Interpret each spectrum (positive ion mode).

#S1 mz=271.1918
81.072 : 50, 83.089 : 10, 93.072 : 6, 95.087 : 100 = C7H11+ (C8H16O4 lost), 109.102 : 46 = C8H13+ (C7H14O4 lost), 111.120 : 5, 113.098 : 10, 119.094 : 6, 133.095 : 6, 151.148 : 55, 152.154 : 9, 169.160 : 13 = C11H21O+ (C4H6O3 lost), 195.128 : 6, 254.251 : 25
Annotation?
Ion C15H27O4+, likely [M+H]+ of C15H26O4; structure open. A better scan would help confirm this. RT 3.8 min.

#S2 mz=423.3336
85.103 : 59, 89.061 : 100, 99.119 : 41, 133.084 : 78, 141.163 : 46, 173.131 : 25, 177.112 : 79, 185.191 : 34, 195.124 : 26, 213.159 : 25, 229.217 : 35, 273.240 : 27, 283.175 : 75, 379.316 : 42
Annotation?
Tentative composition C22H47O7+. RT 4.0 min.

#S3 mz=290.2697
88.076 : 9 = C4H10NO+, 118.086 : 4 = C5H12NO2+ (C11H24O lost), 122.080 : 4, 150.131 : 1, 153.052 : 1, 196.208 : 1 = C13H26N+ (C3H10O3 lost), 210.228 : 1, 242.248 : 22 = C15H32NO+ (CH4O2 lost), 243.255 : 4, 244.883 : 1, 271.171 : 1, 272.237 : 1, 272.259 : 1 = C16H34NO2+ (H2O lost), 290.270 : 100 = C16H36NO3+ precursor
Which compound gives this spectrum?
Tentative composition C16H36NO3+. RT 3.8 min.
Candidates for C16H36NO3 [M]+, with the chance of each: dodecyl-hydroxy-bis(2-hydroxyethyl)azanium, CCCCCCCCCCCC[N+](O)(CCO)CCO (43%); other (57%)

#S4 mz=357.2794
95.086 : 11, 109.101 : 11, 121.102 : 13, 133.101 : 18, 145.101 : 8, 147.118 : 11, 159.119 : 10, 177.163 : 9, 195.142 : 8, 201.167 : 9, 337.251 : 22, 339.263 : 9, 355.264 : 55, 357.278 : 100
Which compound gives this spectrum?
Low-mass fragments fit 147.118 C11H15+, 121.102 C9H13+, 109.101 C8H13+, 95.086 C7H11+. Formula: undetermined. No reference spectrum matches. RT 3.7 min.

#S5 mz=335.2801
85.102 : 21 = C6H13+, 87.046 : 16, 89.060 : 100, 107.070 : 8 = C4H11O3+, 109.103 : 4, 111.088 : 4, 133.087 : 63, 151.097 : 9 = C6H15O4+ (C12H24O lost), 152.100 : 7, 177.111 : 11, 195.123 : 94, 196.125 : 9, 258.169 : 5, 333.285 : 23
Annotation?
Ion C18H39O5+, likely [M+H]+ of C18H38O5; structure open. A better scan would help confirm this. RT 4.0 min.
Candidates for C18H38O5 [M+H]+, with the chance of each: 2-[2-[2-(2-decoxyethoxy)ethoxy]ethoxy]ethanol, CCCCCCCCCCOCCOCCOCCOCCO (27%); 2-[2-[2-[2-(3-methylnonoxy)ethoxy]ethoxy]ethoxy]ethanol, CCCCCCC(C)CCOCCOCCOCCOCCO (5%); 2-[2-[2-[2-(2-methylnonoxy)ethoxy]ethoxy]ethoxy]ethanol, CCCCCCCC(C)COCCOCCOCCOCCO (5%); 2-[2-[2-[2-(6-methylnonoxy)ethoxy]ethoxy]ethoxy]ethanol, CCCC(C)CCCCCOCCOCCOCCOCCO (3%); 2-[2-[2-[2-(4-methylnonoxy)ethoxy]ethoxy]ethoxy]ethanol, CCCCCC(C)CCCOCCOCCOCCOCCO (3%); other (57%)

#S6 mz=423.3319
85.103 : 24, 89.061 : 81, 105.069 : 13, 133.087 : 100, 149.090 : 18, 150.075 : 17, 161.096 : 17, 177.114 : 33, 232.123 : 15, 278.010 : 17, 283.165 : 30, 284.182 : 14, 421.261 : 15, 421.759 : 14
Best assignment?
Tentative composition C22H47O7+. RT 3.9 min.

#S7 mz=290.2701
88.078 : 9, 104.073 : 4, 111.047 : 2, 115.058 : 2, 118.087 : 4 = C5H12NO2+ (C11H24O lost), 122.082 : 4 = C4H12NO3+ (C12H24 lost), 187.129 : 2, 199.150 : 2, 222.830 : 3, 242.248 : 28 = C15H32NO+ (CH4O2 lost), 243.254 : 5, 247.168 : 3, 288.257 : 3, 290.271 : 100 = C16H36NO3+ precursor
Which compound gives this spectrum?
Tentative composition C16H36NO3+. A better scan would help confirm this. RT 3.8 min.

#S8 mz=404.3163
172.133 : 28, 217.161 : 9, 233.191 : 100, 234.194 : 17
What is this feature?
Tentative formulas, best first: C25H42NO3+, score 0.40. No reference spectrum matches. RT 3.8 min.

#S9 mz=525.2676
93.071 : 2, 107.087 : 2, 119.087 : 3, 133.102 : 2 = C10H13+, 147.117 : 2 = C11H15+, 161.133 : 2 = C12H17+, 203.181 : 3 = C15H23+, 285.183 : 1 = C17H26NaO2+, 405.225 : 5 = C21H34NaO6+ (C4H8O4 lost), 463.269 : 3 = C24H40NaO7+ (CH2O3 lost), 465.247 : 14 = C23H38NaO8+ (C2H4O2 lost), 466.252 : 4, 523.290 : 19, 525.268 : 100 = C25H42NaO10+ precursor
Annotation?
Tentative composition C25H42NaO10+. A better scan would help confirm this. RT 3.9 min.

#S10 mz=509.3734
120.082 : 11 = C8H10N+, 133.091 : 5, 133.102 : 6 = C10H13+, 137.109 : 66 = C8H13N2+, 145.102 : 6 = C11H13+, 185.131 : 5, 337.251 : 9 = C19H33N2O3+ (C13H16 lost), 339.290 : 8 = C21H39O3+ (C11H10N2 lost), 473.356 : 13 = C32H45N2O+ (2 H2O lost), 475.365 : 9, 491.363 : 39, 492.365 : 8, 493.377 : 17, 509.375 : 100 = C32H49N2O3+ precursor
Identity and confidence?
Composition C32H49N2O3+; not identified further. A better scan would help confirm this. RT 4.0 min.

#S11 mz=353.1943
81.071 : 7 = C6H9+, 85.066 : 2, 95.087 : 12, 109.101 : 6 = C8H13+, 151.149 : 16 = C11H19+, 152.151 : 3, 191.180 : 6 = C14H23+ (C3H7NaO6 lost), 211.167 : 5 = C11H24NaO2+ (C6H6O4 lost), 233.192 : 3 = C16H25O+ (CH5NaO5 lost), 291.192 : 7, 293.174 : 23 = C15H26NaO4+ (C2H4O2 lost), 294.174 : 3, 351.215 : 27, 353.195 : 100 = C17H30NaO6+ precursor
What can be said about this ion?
Ion C17H30NaO6+, likely [M+Na]+ of C17H30O6; structure open. RT 4.0 min.
Candidates for C17H30O6 [M+Na]+, with the chance of each: (3,7-diacetyloxy-2,8-dimethylnonan-5-yl) acetate, CC(=O)OC(CC(OC(C)=O)C(C)C)CC(OC(C)=O)C(C)C (11%); 2,2-bis(acetyloxymethyl)nonyl acetate, CCCCCCCC(COC(C)=O)(COC(C)=O)COC(C)=O (11%); other (78%)

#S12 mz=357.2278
79.056 : 29 = C6H7+, 81.072 : 24, 93.072 : 17, 95.086 : 48 = C7H11+, 97.103 : 18, 99.080 : 13 = C6H11O+, 107.087 : 25, 109.103 : 11, 121.102 : 69 = C9H13+, 122.104 : 23, 135.116 : 24, 177.164 : 100 = C13H21+ (C6H12O6 lost), 178.169 : 24, 235.203 : 14
Annotation?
Ion C19H33O6+, likely [M+H]+ of C19H32O6; structure open. A better scan would help confirm this. RT 3.9 min.

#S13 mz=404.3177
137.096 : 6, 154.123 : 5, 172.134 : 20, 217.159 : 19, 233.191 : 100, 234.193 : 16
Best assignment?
Tentative formulas, best first: C25H42NO3+, score 0.70. The first would be C25H41NO3 as [M+H]+. Assuming C25H42NO3+: assigned ions: 233.191 C16H25O+, 172.134 C9H18NO2+, 154.123 C9H16NO+. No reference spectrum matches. RT 3.8 min.

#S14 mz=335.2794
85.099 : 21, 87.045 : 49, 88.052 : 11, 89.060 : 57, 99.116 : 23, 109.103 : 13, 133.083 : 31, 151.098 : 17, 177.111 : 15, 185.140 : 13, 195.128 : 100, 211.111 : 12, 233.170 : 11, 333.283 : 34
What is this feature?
Tentative composition C18H39O5+. Some main peaks are unassigned, so the spectrum may be mixed. RT 4.0 min.

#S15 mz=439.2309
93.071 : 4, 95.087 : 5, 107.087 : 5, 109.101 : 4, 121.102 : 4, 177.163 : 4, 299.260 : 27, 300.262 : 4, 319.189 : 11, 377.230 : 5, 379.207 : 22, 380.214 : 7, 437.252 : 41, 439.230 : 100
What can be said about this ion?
Tentative composition C21H36NaO8+. A better scan would help confirm this. RT 3.8 min.

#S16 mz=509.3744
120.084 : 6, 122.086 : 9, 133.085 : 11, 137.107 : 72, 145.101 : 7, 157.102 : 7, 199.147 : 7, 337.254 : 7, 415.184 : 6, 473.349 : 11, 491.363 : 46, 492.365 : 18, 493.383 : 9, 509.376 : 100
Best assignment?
Ion C32H49N2O3+, likely [M+H]+ of C32H48N2O3; structure open. RT 4.0 min.

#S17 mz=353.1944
79.055 : 1 = C6H7+, 81.069 : 2, 95.087 : 8 = C7H11+, 107.083 : 1, 109.102 : 4 = C8H13+, 151.148 : 5, 211.168 : 1 = C11H24NaO2+ (C6H6O4 lost), 233.149 : 2, 291.190 : 2, 292.201 : 1, 293.173 : 22 = C15H26NaO4+ (C2H4O2 lost), 294.179 : 3, 351.213 : 14, 353.194 : 100 = C17H30NaO6+ precursor
Identity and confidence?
Tentative composition C17H30NaO6+. A better scan would help confirm this. RT 3.8 min.

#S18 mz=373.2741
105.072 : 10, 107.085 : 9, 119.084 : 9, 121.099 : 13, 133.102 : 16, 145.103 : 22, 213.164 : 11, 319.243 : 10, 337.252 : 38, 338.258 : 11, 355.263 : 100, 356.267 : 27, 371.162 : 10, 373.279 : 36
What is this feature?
Composition C24H37O3+; not identified further. RT 3.8 min.

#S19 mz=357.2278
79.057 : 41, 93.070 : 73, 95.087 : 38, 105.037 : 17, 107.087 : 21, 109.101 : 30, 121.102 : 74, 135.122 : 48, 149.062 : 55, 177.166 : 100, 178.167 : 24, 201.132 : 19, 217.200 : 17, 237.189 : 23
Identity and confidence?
Tentative composition C19H33O6+. A better scan would help confirm this. Some main peaks are unassigned, so the spectrum may be mixed. RT 3.9 min.

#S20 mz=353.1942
81.071 : 4, 95.086 : 8 = C7H11+, 105.073 : 2, 109.102 : 3 = C8H13+, 131.086 : 2 = C10H11+, 145.102 : 3 = C11H13+, 151.147 : 7, 233.154 : 3 = C13H22NaO2+ (C4H8O4 lost), 291.193 : 4, 293.173 : 26 = C15H26NaO4+ (C2H4O2 lost), 294.178 : 7, 337.251 : 3, 351.215 : 18, 353.194 : 100 = C17H30NaO6+ precursor
Annotation?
Tentative composition C17H30NaO6+. A better scan would help confirm this. RT 3.8 min.

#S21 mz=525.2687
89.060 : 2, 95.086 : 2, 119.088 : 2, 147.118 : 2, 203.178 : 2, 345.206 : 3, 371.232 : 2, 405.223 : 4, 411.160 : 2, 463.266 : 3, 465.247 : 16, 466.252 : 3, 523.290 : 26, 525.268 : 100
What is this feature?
Tentative composition C25H42NaO10+. A better scan would help confirm this. RT 3.9 min.

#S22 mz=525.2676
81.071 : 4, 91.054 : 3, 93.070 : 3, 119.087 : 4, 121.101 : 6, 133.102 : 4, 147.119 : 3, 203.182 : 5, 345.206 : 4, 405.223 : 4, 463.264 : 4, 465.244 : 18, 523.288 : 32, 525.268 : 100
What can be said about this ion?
Tentative composition C25H42NaO10+. A better scan would help confirm this. RT 3.9 min.

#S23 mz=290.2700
81.034 : 1, 88.076 : 6 = C4H10NO+, 118.087 : 5 = C5H12NO2+ (C11H24O lost), 122.083 : 4, 184.207 : 1, 214.117 : 2, 227.223 : 1, 242.249 : 41 = C15H32NO+ (CH4O2 lost), 243.255 : 2, 290.269 : 100 = C16H36NO3+ precursor
Identity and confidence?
Ion C16H36NO3+, likely [M+H]+ of C16H35NO3; structure open. Likely class: Organonitrogen compounds. RT 3.8 min.
Candidates for C16H35NO3 [M+H]+, with the chance of each: N,N-bis(2-hydroxyethyl)dodecan-1-amine oxide, CCCCCCCCCCCC[N+]([O-])(CCO)CCO (46%); other (54%)

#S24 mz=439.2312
79.055 : 2 = C6H7+, 81.071 : 2 = C6H9+, 95.087 : 3, 121.101 : 2, 177.164 : 4 = C13H21+, 299.259 : 22 = C18H35O3+ (C3HNaO5 lost), 300.260 : 2, 319.190 : 3 = C17H28NaO4+ (C4H8O4 lost), 377.231 : 3 = C20H34NaO5+ (CH2O3 lost), 379.211 : 17 = C19H32NaO6+ (C2H4O2 lost), 380.214 : 3, 433.192 : 2, 437.253 : 20, 439.231 : 100 = C21H36NaO8+ precursor
Which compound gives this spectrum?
Tentative composition C21H36NaO8+. A better scan would help confirm this. RT 3.9 min.

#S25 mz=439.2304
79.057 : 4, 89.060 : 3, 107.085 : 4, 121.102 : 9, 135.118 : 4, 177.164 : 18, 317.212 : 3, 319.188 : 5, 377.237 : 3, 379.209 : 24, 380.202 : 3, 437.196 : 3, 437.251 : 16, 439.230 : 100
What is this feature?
Tentative composition C21H36NaO8+. A better scan would help confirm this. RT 4.0 min.

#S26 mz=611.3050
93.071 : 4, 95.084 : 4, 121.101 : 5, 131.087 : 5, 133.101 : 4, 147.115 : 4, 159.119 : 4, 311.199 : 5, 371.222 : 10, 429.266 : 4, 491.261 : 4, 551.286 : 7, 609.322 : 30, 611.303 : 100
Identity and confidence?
Neutral losses: C2H4O2 to 551.286. Low-mass fragments fit 131.087 C10H11+, 93.071 C7H9+. Formula: undetermined. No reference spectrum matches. RT 3.9 min.

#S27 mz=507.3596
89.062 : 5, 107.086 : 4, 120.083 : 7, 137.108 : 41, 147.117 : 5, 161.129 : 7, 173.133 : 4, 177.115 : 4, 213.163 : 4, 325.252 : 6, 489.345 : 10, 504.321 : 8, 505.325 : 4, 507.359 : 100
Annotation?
Low-mass fragments fit 173.133 C13H17+, 161.129 C7H17N2O2+, 147.117 C11H15+, 137.108 C8H13N2+, 107.086 C8H11+. Formula: undetermined. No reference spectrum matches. RT 3.7 min.

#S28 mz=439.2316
93.070 : 3 = C7H9+, 95.087 : 6 = C7H11+, 109.102 : 3 = C8H13+, 121.102 : 3 = C9H13+, 135.118 : 5 = C10H15+, 177.167 : 5, 268.265 : 4, 299.259 : 27 = C18H35O3+ (C3HNaO5 lost), 319.187 : 6, 377.232 : 4 = C20H34NaO5+ (CH2O3 lost), 379.209 : 20, 380.216 : 3, 437.249 : 12, 439.230 : 100 = C21H36NaO8+ precursor
Best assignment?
Tentative composition C21H36NaO8+. A better scan would help confirm this. RT 3.8 min.

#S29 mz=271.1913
81.070 : 16 = C6H9+ (C9H18O4 lost), 83.087 : 5, 86.062 : 7, 95.086 : 100 = C7H11+ (C8H16O4 lost), 99.080 : 7 = C6H11O+ (C9H16O3 lost), 100.075 : 5, 103.068 : 6, 109.103 : 41, 110.106 : 5, 151.148 : 36 = C11H19+ (C4H8O4 lost), 152.160 : 8, 169.158 : 8, 188.921 : 5, 254.248 : 38
Identity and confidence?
Ion C15H27O4+, likely [M+H]+ of C15H26O4; structure open. A better scan would help confirm this. RT 3.8 min.

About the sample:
Organism or sample type: Homo sapiens
Acquired on: maXis
Study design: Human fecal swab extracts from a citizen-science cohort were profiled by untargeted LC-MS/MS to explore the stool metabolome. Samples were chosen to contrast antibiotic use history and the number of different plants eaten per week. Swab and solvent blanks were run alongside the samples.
Run details: extract: 90% ethanol; material: feces (swab extract)
Dataset: AMG 500 09202016
Tags: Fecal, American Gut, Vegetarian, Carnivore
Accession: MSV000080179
